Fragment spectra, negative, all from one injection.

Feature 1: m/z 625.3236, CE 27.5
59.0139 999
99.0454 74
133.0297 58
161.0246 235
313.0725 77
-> Low-mass fragments fit 99.0454 C5H7O2-, 59.0139 C2H3O2-.

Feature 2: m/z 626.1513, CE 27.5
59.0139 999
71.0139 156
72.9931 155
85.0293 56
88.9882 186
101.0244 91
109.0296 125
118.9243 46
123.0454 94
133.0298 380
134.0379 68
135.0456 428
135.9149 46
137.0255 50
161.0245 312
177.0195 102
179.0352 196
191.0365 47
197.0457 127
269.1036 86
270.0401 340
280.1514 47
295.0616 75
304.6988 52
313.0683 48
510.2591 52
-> Ranked ion formulas (unconfirmed): C30H28NO14- (87% of fragment height). Top candidate: [M-H]- of C30H29NO14. Under C30H28NO14-: assigned ions: 295.0616 C17H11O5-, 269.1036 C13H17O6-, 197.0457 C9H9O5-, 179.0352 C9H7O4-, 177.0195 C9H5O4-, 161.0245 C9H5O3-, 137.0255 C7H5O3-, 135.0456 C8H7O2-, 133.0298 C8H5O2-, 123.0454 C7H7O2-, 109.0296 C6H5O2-, 101.0244 C4H5O3-, 88.9882 C2HO4-, 85.0293 C4H5O2-, 72.9931 C2HO3-, 71.0139 C3H3O2-, 59.0139 C2H3O2-.

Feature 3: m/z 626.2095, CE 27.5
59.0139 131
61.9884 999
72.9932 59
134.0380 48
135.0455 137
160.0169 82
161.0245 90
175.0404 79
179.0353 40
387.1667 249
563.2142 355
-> Ranked ion formulas (unconfirmed): C28H36NO15- (97% of fragment height); C29H40NO10S2- (97% of fragment height). Under C28H36NO15-: main product ions: 387.1667 C18H27O9-, 179.0353 C9H7O4-, 175.0404 C10H7O3-, 161.0245 C9H5O3-, 135.0455 C8H7O2-, 72.9932 C2HO3-, 59.0139 C2H3O2-.
